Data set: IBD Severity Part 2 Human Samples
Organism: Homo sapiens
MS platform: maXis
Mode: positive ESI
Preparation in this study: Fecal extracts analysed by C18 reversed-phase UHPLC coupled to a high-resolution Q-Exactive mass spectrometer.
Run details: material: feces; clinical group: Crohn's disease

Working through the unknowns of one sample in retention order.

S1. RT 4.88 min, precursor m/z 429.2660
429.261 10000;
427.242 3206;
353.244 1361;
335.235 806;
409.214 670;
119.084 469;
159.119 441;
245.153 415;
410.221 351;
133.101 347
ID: Ion formula probably C24H38NaO5+. This scan alone may not settle the call.

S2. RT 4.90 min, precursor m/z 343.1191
343.116 10000 C17H20NaO6+ precursor;
229.048 9058;
207.063 4160;
159.044 2634 C10H7O2+ (C7H13NaO4 lost);
177.051 1489 C8H10NaO3+ (C9H10O3 lost);
208.070 1255;
131.047 1226;
230.049 1139;
178.059 1051;
160.047 992
ID: Tentatively mycophenolic acid, COc1c(C)c2c(c(O)c1CC=C(C)CCC(=O)O)C(=O)OC2 (C17H20O6, [M+Na]+).
Chance of each structure for C17H20O6 [M+Na]+: 0.55 mycophenolic acid, COc1c(C)c2c(c(O)c1CC=C(C)CCC(=O)O)C(=O)OC2; 0.13 COc1c(C)c2c(c(O)c1CCC1(C)CCC(=O)O1)C(=O)OC2; 0.08 COc1c(C)c2c(c(O)c1CC=C(C)CCC(=O)O)CC(=O)O2; 0.04 COc1c(C)c2c(c3c1CCC(C)(CCC(=O)O)O3)C(=O)OC2; 0.20 something else

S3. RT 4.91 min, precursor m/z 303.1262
159.044 10000 C10H7O2+ (C7H12O3 lost);
207.065 8076 C11H11O4+ (piece *Cc1c(O)c2c(c(C)c1OC)COC2=O);
177.054 5317 C10H9O3+ (C7H10O2 lost);
103.054 1539 C8H7+;
195.064 908 C10H11O4+ (piece *c1c(O)c2c(c(C)c1OC)COC2=O);
208.067 903;
160.047 860;
178.058 806;
91.054 670 C7H7+ benzyl/tropylium;
179.070 598 C10H11O3+ (C7H8O2 lost)
ID: Likely mycophenolic acid, COc1c(C)c2c(c(O)c1CC=C(C)CCC(=O)O)C(=O)OC2 (C17H20O6, [M+H-H2O]+). Likely class: Isocoumarans.
Chance of each structure for C17H20O6 [M+H-H2O]+: 0.87 mycophenolic acid, COc1c(C)c2c(c(O)c1CC=C(C)CCC(=O)O)C(=O)OC2; 0.03 COc1c(C)c2c(c(O)c1CC=C(C)CCC(=O)O)CC(=O)O2; 0.10 something else

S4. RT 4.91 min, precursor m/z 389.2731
353.246 10000 C24H33O2+ (2 H2O lost);
157.101 7988 C12H13+;
145.101 6836 C11H13+;
335.236 5776 C24H31O+ (3 H2O lost);
243.137 5679 C16H19O2+ (C8H18O2 lost);
183.117 5596 C14H15+;
197.134 5283 C15H17+ (C9H20O4 lost);
143.085 4526 C11H11+;
185.132 4099 C14H17+;
209.134 4058 C16H17+ (C8H20O4 lost)
ID: Likely 7-Ketodeoxycholic acid, CC(CCC(=O)O)C1CCC2C3C(=O)CC4CC(O)CCC4(C)C3CC(O)C12C (C24H38O5, [M+H-H2O]+). Likely class: Steroids and steroid derivatives.
Chance of each structure: 0.71 7-Ketodeoxycholic acid, CC(CCC(=O)O)C1CCC2C3C(=O)CC4CC(O)CCC4(C)C3CC(O)C12C as [M+H-H2O]+; 0.04 9(11),(5beta)-Cholenic acid-3alpha-ol-12-one, CC(CCC(=O)O)C1CCC2C3CCC4CC(O)CCC4(C)C3=CC(=O)C12C as [M+H]+; 0.25 something else

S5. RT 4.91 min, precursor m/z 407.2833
243.137 10000;
197.132 5698 C15H17+;
307.242 5225 C23H31+ (CH8O5 lost);
353.247 4775 C24H33O2+ (3 H2O lost);
145.101 3782 C11H13+;
213.164 3677 C16H21+ (C8H18O5 lost);
199.149 3579 C15H19+;
159.116 3125 C12H15+;
157.101 2839 C12H13+;
143.085 2754 C11H11+
ID: Ion formula C24H39O5+; adduct and structure open. Another ion of the same compound would help confirm this.

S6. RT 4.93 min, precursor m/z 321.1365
207.065 10000 C11H11O4+ (piece *Cc1c(O)c2c(c(C)c1OC)COC2=O);
159.044 6694 C10H7O2+ (C7H14O4 lost);
177.054 3152 C10H9O3+ (C7H12O3 lost);
208.068 947;
103.054 815 C8H7+;
160.047 703;
195.065 492 C10H11O4+ (piece *c1c(O)c2c(c(C)c1OC)COC2=O);
91.054 473 C7H7+ benzyl/tropylium;
178.058 359;
131.049 339
ID: Likely mycophenolic acid, COc1c(C)c2c(c(O)c1CC=C(C)CCC(=O)O)C(=O)OC2 (C17H20O6, [M+H]+).
Chance of each structure for C17H20O6 [M+H]+: 0.83 mycophenolic acid, COc1c(C)c2c(c(O)c1CC=C(C)CCC(=O)O)C(=O)OC2; 0.17 something else

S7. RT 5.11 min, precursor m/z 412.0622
412.056 10000 C17H13F3N3O4S+ precursor;
392.051 9663 C17H12F2N3O4S+ (HF lost);
333.084 4927 C17H12F3N2O2+ (piece *c1ccc(-n2nc(C(F)(F)F)cc2-c2ccc(C(=O)O)cc2)cc1);
313.078 2712;
331.069 2131;
393.055 2024;
312.069 1785;
332.075 1748;
287.079 1237;
267.073 1216
ID: Likely Carboxylic acid celecoxib, NS(=O)(=O)c1ccc(-n2nc(C(F)(F)F)cc2-c2ccc(C(=O)O)cc2)cc1 (C17H12F3N3O4S, [M+H]+). Likely class: Azoles.
Chance of each structure for C17H12F3N3O4S [M+H]+: 0.82 Carboxylic acid celecoxib, NS(=O)(=O)c1ccc(-n2nc(C(F)(F)F)cc2-c2ccc(C(=O)O)cc2)cc1; 0.18 something else

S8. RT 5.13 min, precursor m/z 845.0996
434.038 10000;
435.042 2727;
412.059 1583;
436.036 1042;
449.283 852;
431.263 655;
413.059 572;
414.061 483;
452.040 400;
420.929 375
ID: Ion formula probably C34H24F6N6NaO8S2+.
Chance of each structure for C17H12F3N3O4S [2M+Na]+: 0.30 Carboxylic acid celecoxib, NS(=O)(=O)c1ccc(-n2nc(C(F)(F)F)cc2-c2ccc(C(=O)O)cc2)cc1; 0.70 something else

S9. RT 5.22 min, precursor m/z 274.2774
274.274 10000 C16H36NO2+ precursor;
70.065 2715 C4H8N+;
256.264 2683 C16H34NO+ (H2O lost);
88.075 1691 C4H10NO+ (C12H26O lost);
106.085 1393 C4H12NO2+ (C12H24 lost);
102.090 1080 C5H12NO+ (C11H24O lost);
84.962 1057;
95.086 837 C7H11+ (C9H25NO2 lost);
91.052 712;
107.086 688
ID: C16H36NO2+; most likely C16H35NO2 as [M+H]+. No structure assigned. This scan alone may not settle the call.
Chance of each structure: 0.24 Lauryldiethanolamine, CCCCCCCCCCCCN(CCO)CCO as [M+H]+; 0.03 Palmitic acid, CCCCCCCCCCCCCCCC(=O)O as [M+NH4]+; 0.73 something else

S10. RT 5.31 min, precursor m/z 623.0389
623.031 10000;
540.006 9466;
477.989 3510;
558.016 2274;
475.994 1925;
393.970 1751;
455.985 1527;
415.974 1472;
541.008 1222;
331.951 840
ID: Likely inorganic or metal-containing ion. This scan alone may not settle the call.

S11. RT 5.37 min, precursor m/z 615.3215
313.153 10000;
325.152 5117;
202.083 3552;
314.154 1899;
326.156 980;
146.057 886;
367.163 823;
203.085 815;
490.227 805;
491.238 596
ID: Tentatively Urobilinogen, CCC1=C(C)C(Cc2[nH]c(Cc3[nH]c(CC4NC(=O)C(C)=C4CC)c(C)c3CCC(=O)O)c(CCC(=O)O)c2C)NC1=O (C33H44N4O6, [M+Na]+). Likely class: Tetrapyrroles and derivatives. This scan alone may not settle the call.
Chance of each structure for C33H44N4O6 [M+Na]+: 0.60 Urobilinogen, CCC1=C(C)C(Cc2[nH]c(Cc3[nH]c(CC4NC(=O)C(C)=C4CC)c(C)c3CCC(=O)O)c(CCC(=O)O)c2C)NC1=O; 0.06 CCC1=C(C)C(Cc2[nH]c(Cc3[nH]c(CC4NC(=O)C(CC)=C4C)c(C)c3CCC(=O)O)c(CCC(=O)O)c2C)NC1=O; 0.34 something else

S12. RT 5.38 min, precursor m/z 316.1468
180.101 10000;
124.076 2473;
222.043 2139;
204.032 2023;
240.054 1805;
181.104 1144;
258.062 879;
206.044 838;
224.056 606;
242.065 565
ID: Probably not a sample metabolite as such: calcium adduct ion, CaC13H26NO5+.

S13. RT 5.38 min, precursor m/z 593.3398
180.102 10000 C10H14NO2+;
303.170 6084;
181.105 1245;
304.173 1150;
343.165 1102;
124.075 858 C7H10NO+;
468.247 855;
344.172 806 C22H22N3O+;
469.254 285;
305.177 172
ID: Ion formula probably C33H45N4O6+. This scan alone may not settle the call.
Chance of each structure for C33H44N4O6 [M+H]+: 0.30 Urobilinogen, CCC1=C(C)C(Cc2[nH]c(Cc3[nH]c(CC4NC(=O)C(C)=C4CC)c(C)c3CCC(=O)O)c(CCC(=O)O)c2C)NC1=O; 0.03 CCC1=C(C)C(Cc2[nH]c(Cc3[nH]c(CC4NC(=O)C(CC)=C4C)c(C)c3CCC(=O)O)c(CCC(=O)O)c2C)NC1=O; 0.67 something else

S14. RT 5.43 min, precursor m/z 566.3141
566.310 10000 C31H45NNaO7+ precursor;
548.300 1263 C31H43NNaO6+ (H2O lost);
549.300 442;
530.285 321;
337.247 240;
531.285 191;
538.281 115 C29H41NNaO7+ (C2H4 lost);
497.587 102;
490.296 97 C31H40NO4+ (H5NaO3 lost);
413.267 96
ID: C31H45NNaO7+; most likely C31H45NO7 as [M+Na]+. No structure assigned.
Chance of each structure for C31H45NO7 [M+Na]+: 0.12 CC(CCC(=O)Nc1ccc(O)c(C(=O)O)c1)C1CCC2C3C(O)CC4CC(O)CCC4(C)C3CC(O)C12C (in silico); 0.04 CC(CCC(=O)Nc1ccc(C(=O)O)c(O)c1)C1CCC2C3C(O)CC4CC(O)CCC4(C)C3CC(O)C12C (in silico); 0.84 something else

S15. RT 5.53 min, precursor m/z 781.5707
355.261 10000 C24H35O2+;
391.284 5718 C24H39O4+;
373.274 5190 C24H37O3+;
356.267 2206;
337.249 1744 C24H33O+;
374.277 1301;
392.289 1014;
357.271 636;
261.187 520;
375.285 425 C24H39O3+
ID: Ion formula probably C48H77O8+. This scan alone may not settle the call.

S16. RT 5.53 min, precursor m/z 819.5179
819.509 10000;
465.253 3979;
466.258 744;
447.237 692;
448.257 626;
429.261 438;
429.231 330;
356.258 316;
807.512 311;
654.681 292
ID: Ion formula probably C48H76KO8+. Another ion of the same compound would help confirm this.

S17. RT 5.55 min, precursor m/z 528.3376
492.310 10000 C31H42NO4+ (2 H2O lost);
236.092 9214 C12H14NO4+;
339.266 7681 C24H35O+ (C7H11NO5 lost);
177.127 7466 C12H17O+;
147.117 5659 C11H15+;
161.133 5200 C12H17+;
321.256 4924 C24H33+;
201.163 4685 C15H21+;
135.116 4634 C10H15+;
218.081 3872 C12H12NO3+
ID: Tentatively CC(CCC(=O)Nc1ccc(O)c(C(=O)O)c1)C1CCC2C3C(O)CC4CC(O)CCC4(C)C3CCC12C or a related isomer (C31H45NO6, [M+H]+). Likely class: Steroids and steroid derivatives.
Chance of each structure for C31H45NO6 [M+H]+: 0.25 CC(CCC(=O)Nc1ccc(O)c(C(=O)O)c1)C1CCC2C3C(O)CC4CC(O)CCC4(C)C3CCC12C; 0.75 something else

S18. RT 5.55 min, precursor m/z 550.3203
550.315 10000 C31H45NNaO6+ precursor;
532.302 936 C31H43NNaO5+ (H2O lost);
447.246 648;
465.255 610 C27H38NaO5+ (C4H7NO lost);
548.270 597;
435.250 389;
466.257 360;
493.312 301;
482.815 288;
429.233 275 C27H34NaO3+ (C4H11NO3 lost)
ID: Ion formula probably C31H45NNaO6+. This scan alone may not settle the call.

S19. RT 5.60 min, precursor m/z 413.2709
413.265 10000 C24H38NaO4+ precursor;
411.218 8672;
355.262 6611;
319.241 4883;
338.259 3479;
337.249 3115;
356.266 3022;
147.114 2715;
135.115 2332;
373.275 2313 C24H37O3+ (HNaO lost)
ID: C24H38NaO4+; most likely C24H38O4 as [M+Na]+. No structure assigned. This scan alone may not settle the call.
Chance of each structure for C24H38O4 [M+Na]+: 0.10 3a,7k-chenodeoxy-cholic-acid, CC(CCC(=O)O)C1CCC2C3C(=O)CC4CC(O)CCC4(C)C3CCC12C; 0.04 Apocholic acid, CC(CCC(=O)O)C1CCC2=C3CCC4CC(O)CCC4(C)C3CC(O)C21C; 0.04 12-Ketolithocholic acid, CC(CCC(=O)O)C1CCC2C3CCC4CC(O)CCC4(C)C3CC(=O)C12C; 0.03 CC(CCC(=O)O)C1CCC2C3CC(=O)C4CC(O)CCC4(C)C3CCC12C; 0.79 something else

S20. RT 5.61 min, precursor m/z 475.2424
447.241 10000 C19H35N4O8+ (CO lost);
429.230 6675 C19H33N4O7+ (CH2O2 lost);
448.240 3079;
465.254 2793;
430.233 1952;
449.246 1813;
431.241 1519;
411.221 1028 C19H31N4O6+ (CH2O2 + H2O lost);
109.100 966 C8H13+;
95.086 889 C7H11+
ID: Ion formula probably C20H35N4O9+. This spectrum alone may not be enough to confirm it.

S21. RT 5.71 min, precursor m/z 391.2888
147.117 10000 C11H15+;
145.102 8413 C11H13+;
325.253 5869 C23H33O+ (CH6O3 lost);
199.147 4631 C15H19+ (C9H20O4 lost);
213.163 3792 C16H21+ (C8H18O4 lost);
309.257 3477 C23H33+ (CH6O4 lost);
119.085 2739 C9H11+;
159.117 2407 C12H15+;
105.069 2312 C8H9+;
211.149 2268 C16H19+ (C8H20O4 lost)
ID: Tentatively 12-Ketolithocholic acid, CC(CCC(=O)O)C1CCC2C3CCC4CC(O)CCC4(C)C3CC(=O)C12C (C24H38O4, [M+H]+). Likely class: Steroids and steroid derivatives.
Chance of each structure for C24H38O4 [M+H]+: 0.51 12-Ketolithocholic acid, CC(CCC(=O)O)C1CCC2C3CCC4CC(O)CCC4(C)C3CC(=O)C12C; 0.04 7beta-Hydroxy-12-oxo-5beta-cholan-24-oic Acid, CC(CCC(=O)O)C1CCC2C3C(O)CC4CCCCC4(C)C3CC(=O)C12C; 0.45 something else

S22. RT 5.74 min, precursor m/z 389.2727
147.117 10000 C11H15+;
325.252 5669 C23H33O+ (CH2O2 + H2O lost);
145.100 5273 C11H13+;
199.147 3501 C15H19+ (C9H18O4 lost);
213.164 2954 C16H21+ (C8H16O4 lost);
119.085 2634 C9H11+;
133.100 2438 C10H13+;
197.132 2317 C15H17+ (C9H20O4 lost);
159.117 2295 C12H15+;
353.247 2167 C24H33O2+ (2 H2O lost)
ID: Tentatively 3,12-Diketocholanic acid, CC(CCC(=O)O)C1CCC2C3CCC4CC(=O)CCC4(C)C3CC(=O)C12C (C24H36O4, [M+H]+).
Chance of each structure for C24H36O4 [M+H]+: 0.68 3,12-Diketocholanic acid, CC(CCC(=O)O)C1CCC2C3CCC4CC(=O)CCC4(C)C3CC(=O)C12C; 0.03 7,12-Dioxo-5beta-cholan-24-oic acid, CC(CCC(=O)O)C1CCC2C3C(=O)CC4CCCCC4(C)C3CC(=O)C12C; 0.29 something else

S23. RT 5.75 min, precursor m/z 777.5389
371.258 10000 C24H35O3+;
389.269 5205 C24H37O4+;
372.261 2622;
325.252 2351 C23H33O+;
390.274 1345;
353.247 1339;
373.271 715 C24H37O3+;
326.256 418;
335.235 409 C24H31O+;
354.250 291
ID: Ion formula probably C48H73O8+. Another ion of the same compound would help confirm this.

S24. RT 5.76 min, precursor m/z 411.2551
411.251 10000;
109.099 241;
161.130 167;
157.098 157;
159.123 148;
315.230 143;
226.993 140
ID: Ion formula probably C24H36NaO4+. This scan alone may not settle the call.

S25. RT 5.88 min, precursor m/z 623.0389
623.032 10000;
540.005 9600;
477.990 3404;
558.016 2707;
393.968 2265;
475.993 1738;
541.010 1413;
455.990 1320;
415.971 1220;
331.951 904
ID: Likely inorganic or metal-containing ion. This scan alone may not settle the call.

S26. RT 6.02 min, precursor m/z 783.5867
357.278 10000 C24H37O2+;
355.264 7129 C24H35O2+;
373.273 5874 C24H37O3+;
356.268 3145;
358.283 3110;
374.280 1820;
337.254 1681;
338.255 760;
339.269 621 C24H35O+;
213.161 607 C16H21+
ID: Tentatively CC(CCC(=O)O)C1CCC2C3C(O)CC4CC(OC(=O)CCC(C)C5CCC6C7C(O)CC8CC(O)CCC8(C)C7CC(O)C56C)CCC4(C)C3CCC12C or a related isomer (C48H78O8, [M+H]+).
Chance of each structure for C48H78O8 [M+H]+: 0.38 CC(CCC(=O)O)C1CCC2C3C(O)CC4CC(OC(=O)CCC(C)C5CCC6C7C(O)CC8CC(O)CCC8(C)C7CC(O)C56C)CCC4(C)C3CCC12C; 0.10 CC(CCC(=O)OC1CCC2(C)C(C1)CC(O)C1C2CC(O)C2(C)C(C(C)CCC(=O)O)CCC12)C1CCC2C3CCC4CC(O)CCC4(C)C3CC(O)C12C; 0.07 CC(CCC(=O)OC1CCC2(C)C(C1)CC(O)C1C2CC(O)C2(C)C(C(C)CCC(=O)O)CCC12)C1CCC2C3C(O)CC4CC(O)CCC4(C)C3CCC12C; 0.45 something else

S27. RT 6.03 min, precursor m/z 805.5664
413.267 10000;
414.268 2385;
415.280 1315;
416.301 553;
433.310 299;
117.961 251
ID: C48H78NaO8+; most likely C48H78O8 as [M+Na]+. No structure assigned. Another ion of the same compound would help confirm this.

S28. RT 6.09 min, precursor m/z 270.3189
270.317 10000 C18H40N+ precursor;
186.222 3892 C12H28N+ (C6H12 lost);
56.963 685;
114.127 580 C7H16N+ (C11H24 lost);
184.204 446 C12H26N+ (C6H14 lost)
ID: Ion formula probably C18H40N+. This scan alone may not settle the call.

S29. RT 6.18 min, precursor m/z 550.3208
532.305 10000 C31H43NNaO5+ (H2O lost);
548.298 8023;
533.308 4840;
418.181 2006;
515.301 1880;
409.388 1629;
514.295 1604;
531.316 1504
ID: C31H45NNaO6+; most likely C31H45NO6 as [M+Na]+. No structure assigned. This scan alone may not settle the call.
Chance of each structure for C31H45NO6 [M+Na]+: 0.10 CC(CCC(=O)Nc1ccc(O)c(C(=O)O)c1)C1CCC2C3CCC4CC(O)CCC4(C)C3CC(O)C12C (in silico); 0.03 CC(CCC(=O)Nc1ccc(O)c(C(=O)O)c1)C1CCC2C3C(O)CC4CC(O)CCC4(C)C3CCC12C; 0.87 something else

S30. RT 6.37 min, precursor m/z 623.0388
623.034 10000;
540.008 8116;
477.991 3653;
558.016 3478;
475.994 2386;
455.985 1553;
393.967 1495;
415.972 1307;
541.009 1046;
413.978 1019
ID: Likely inorganic or metal-containing ion. This scan alone may not settle the call.
